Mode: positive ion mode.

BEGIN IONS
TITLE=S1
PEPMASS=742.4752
184.0761 100 C12H10NO+
559.4764 16
601.5197 63
683.3809 16
683.3992 16 C35H65KO8P+ loss of C3H9N
683.4360 16 C36H69KO7P+ loss of C2H5NO
683.4653 79
683.5095 16
732.5673 63
732.5901 48
732.6053 32
732.6168 32
END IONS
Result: A weak lead: PC 30:1, C38H74NO8P, [M+K]+. Another ion of the same compound would help confirm this. The spectrum may be mixed. Eluted at 115 s.

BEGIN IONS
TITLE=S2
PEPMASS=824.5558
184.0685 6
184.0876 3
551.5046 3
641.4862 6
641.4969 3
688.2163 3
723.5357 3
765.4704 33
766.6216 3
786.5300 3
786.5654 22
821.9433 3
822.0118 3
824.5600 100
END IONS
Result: The ion is C44H84KNO8P+. Another ion of the same compound would help confirm this. Eluted at 115 s.

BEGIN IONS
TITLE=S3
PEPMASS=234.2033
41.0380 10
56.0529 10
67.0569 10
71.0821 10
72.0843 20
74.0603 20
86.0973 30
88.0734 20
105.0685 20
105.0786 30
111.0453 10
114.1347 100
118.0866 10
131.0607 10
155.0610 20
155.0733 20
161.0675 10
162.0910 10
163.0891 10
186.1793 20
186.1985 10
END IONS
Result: Not annotated. The spectrum may be mixed. Eluted at 115 s.

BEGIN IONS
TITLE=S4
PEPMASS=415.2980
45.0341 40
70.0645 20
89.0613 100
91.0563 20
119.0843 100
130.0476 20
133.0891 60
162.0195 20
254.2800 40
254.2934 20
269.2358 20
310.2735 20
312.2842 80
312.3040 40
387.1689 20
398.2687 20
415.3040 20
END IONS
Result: Fragments with one fitting formula: 70.0645 C4H8N+, 45.0341 C2H5O+. Commonly read as 70.0645 (proline immonium), though other structures fit. The spectrum may be mixed. Eluted at 116 s.

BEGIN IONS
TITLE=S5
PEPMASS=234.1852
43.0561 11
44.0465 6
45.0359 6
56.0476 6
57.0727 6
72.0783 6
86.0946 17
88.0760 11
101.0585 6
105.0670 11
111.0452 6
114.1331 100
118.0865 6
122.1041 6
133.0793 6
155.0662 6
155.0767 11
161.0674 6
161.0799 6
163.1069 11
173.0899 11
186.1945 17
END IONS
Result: Fragments with one fitting formula: 88.0760 C4H10NO+. Eluted at 116 s.

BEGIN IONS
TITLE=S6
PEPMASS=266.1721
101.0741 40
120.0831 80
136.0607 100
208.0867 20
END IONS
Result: The ion is C13H25NNaO3+. Another ion of the same compound would help confirm this. Some main peaks are unassigned, so the spectrum may be mixed. Eluted at 116 s.

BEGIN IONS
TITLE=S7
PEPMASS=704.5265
86.0946 3
184.0722 100 C5H15NO4P+
185.0783 28
563.4785 3
563.5085 3
686.5582 3
686.5876 5
END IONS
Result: Likely formula C38H74NO8P ([M+H]+, ion C38H75NO8P+). Likely class: Glycerophospholipids. This scan alone may not settle the call. Eluted at 116 s.

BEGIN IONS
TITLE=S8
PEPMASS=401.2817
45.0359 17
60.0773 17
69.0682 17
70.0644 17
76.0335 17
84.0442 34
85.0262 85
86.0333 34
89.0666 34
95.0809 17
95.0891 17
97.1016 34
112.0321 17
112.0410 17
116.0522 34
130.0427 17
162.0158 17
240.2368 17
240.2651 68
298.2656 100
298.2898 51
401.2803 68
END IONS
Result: Fragments with one fitting formula: 97.1016 C7H13+, 84.0442 C4H6NO+, 70.0644 C4H8N+, 69.0682 C5H9+. Commonly read as 84.0442 (glutamate or glutamine fragment), 70.0644 (proline immonium), though other structures fit. The spectrum may be mixed. Eluted at 118 s.

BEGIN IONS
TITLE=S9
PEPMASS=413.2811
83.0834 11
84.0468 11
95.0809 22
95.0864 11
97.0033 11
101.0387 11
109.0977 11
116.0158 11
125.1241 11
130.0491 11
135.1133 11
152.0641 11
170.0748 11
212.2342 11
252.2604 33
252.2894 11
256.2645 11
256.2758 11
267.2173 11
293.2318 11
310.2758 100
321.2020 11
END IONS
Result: Fragments with one fitting formula: 101.0387 C8H5+, 95.0864 C7H11+. Eluted at 118 s.

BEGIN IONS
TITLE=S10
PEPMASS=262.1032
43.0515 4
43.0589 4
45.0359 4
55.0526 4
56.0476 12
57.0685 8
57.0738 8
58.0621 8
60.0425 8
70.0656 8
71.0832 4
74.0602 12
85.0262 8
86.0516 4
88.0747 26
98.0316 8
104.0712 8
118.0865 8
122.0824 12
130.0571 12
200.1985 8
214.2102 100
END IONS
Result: Ion formula probably C9H16N3O6+. The call may need more than this one scan. Some main peaks are unassigned, so the spectrum may be mixed. The spectrum may be mixed. Eluted at 119 s.

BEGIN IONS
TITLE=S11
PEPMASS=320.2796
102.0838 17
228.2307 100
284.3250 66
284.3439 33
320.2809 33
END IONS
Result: Ion formula probably C17H38NO4+. Eluted at 119 s.

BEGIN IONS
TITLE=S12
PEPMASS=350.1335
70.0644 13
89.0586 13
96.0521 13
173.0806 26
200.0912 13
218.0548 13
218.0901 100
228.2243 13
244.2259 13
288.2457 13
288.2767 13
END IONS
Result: Mass differences fit C5H8O4 to 218.0901. Fragments with one fitting formula: 89.0586 C4H9O2+, 70.0644 C4H8N+. Tentative formulas, best first: C16H20N3O6+ (62% of fragment height). Eluted at 119 s.

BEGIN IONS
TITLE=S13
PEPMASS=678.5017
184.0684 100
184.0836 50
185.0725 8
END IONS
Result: The ion is C36H73NO8P+. This scan alone may not settle the call. Some main peaks are unassigned, so the spectrum may be mixed. Eluted at 119 s.

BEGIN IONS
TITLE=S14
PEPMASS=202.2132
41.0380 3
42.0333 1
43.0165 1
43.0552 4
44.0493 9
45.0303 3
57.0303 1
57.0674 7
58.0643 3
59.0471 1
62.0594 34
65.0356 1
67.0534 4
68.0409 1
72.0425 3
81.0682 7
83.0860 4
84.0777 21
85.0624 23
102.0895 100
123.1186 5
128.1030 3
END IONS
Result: Unknown. The spectrum may be mixed. Eluted at 119 s.

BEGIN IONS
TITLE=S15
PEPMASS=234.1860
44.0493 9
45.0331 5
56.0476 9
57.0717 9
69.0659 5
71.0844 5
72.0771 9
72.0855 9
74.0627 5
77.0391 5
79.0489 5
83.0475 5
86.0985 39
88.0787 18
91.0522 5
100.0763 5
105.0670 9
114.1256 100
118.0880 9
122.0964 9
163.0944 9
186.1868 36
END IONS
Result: Fragments with one fitting formula: 122.0964 C8H12N+, 44.0493 C2H6N+. Eluted at 119 s.

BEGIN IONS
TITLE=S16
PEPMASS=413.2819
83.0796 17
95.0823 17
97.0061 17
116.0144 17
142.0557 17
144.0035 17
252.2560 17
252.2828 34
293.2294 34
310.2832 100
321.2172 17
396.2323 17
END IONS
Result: Tentative formulas, best first: C22H41N2O3S+ (72% of fragment height). Eluted at 119 s.

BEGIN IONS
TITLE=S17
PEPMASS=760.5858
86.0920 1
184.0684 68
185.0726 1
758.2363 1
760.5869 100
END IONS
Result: The ion is C42H83NO8P+. Eluted at 119 s.

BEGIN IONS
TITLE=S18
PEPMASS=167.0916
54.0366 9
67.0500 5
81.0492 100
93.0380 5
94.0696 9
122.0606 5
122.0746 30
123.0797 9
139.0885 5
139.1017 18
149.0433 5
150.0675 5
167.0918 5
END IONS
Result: The ion is C7H11N4O+. This scan alone may not settle the call. Some main peaks are unassigned, so the spectrum may be mixed. Eluted at 120 s.

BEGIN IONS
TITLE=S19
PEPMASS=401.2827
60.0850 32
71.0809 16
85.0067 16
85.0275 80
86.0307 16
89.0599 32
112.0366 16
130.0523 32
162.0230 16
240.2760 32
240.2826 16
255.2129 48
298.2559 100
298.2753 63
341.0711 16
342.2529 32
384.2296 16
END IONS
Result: Fragments with one fitting formula: 89.0599 C4H9O2+. Commonly read as 89.0599 (polyethylene glycol unit), though other structures fit. Tentative formulas, best first: C21H41N2O3S+ (56% of fragment height). Eluted at 120 s.

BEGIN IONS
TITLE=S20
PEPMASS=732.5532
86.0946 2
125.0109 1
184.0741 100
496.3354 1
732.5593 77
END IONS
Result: Ion formula probably C40H79NO8P+. Eluted at 120 s.

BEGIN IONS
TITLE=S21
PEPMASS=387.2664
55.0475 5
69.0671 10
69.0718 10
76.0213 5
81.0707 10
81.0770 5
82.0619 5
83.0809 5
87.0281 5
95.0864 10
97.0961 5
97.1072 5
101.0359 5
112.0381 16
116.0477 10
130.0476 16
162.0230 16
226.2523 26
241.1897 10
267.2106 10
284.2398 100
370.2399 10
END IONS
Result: Mass differences fit NH3 to 370.2399. Fragments with one fitting formula: 95.0864 C7H11+, 81.0707 C6H9+. Tentative formulas, best first: C20H39N2O3S+ (67% of fragment height). Eluted at 121 s.

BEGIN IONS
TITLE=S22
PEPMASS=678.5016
184.0761 100 C12H10NO+
475.2204 8
678.5038 52 C36H73NO8P+ precursor
END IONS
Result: Likely the lipid PC 28:0 (C36H72NO8P, [M+H]+). This scan alone may not settle the call. Eluted at 121 s.

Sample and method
Species: Homo sapiens
Acquired on: ABI Sciex 6600 TripleTOF
Strain: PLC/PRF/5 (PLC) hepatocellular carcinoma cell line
Genotype: wild type
Material: Cultured cells
Sample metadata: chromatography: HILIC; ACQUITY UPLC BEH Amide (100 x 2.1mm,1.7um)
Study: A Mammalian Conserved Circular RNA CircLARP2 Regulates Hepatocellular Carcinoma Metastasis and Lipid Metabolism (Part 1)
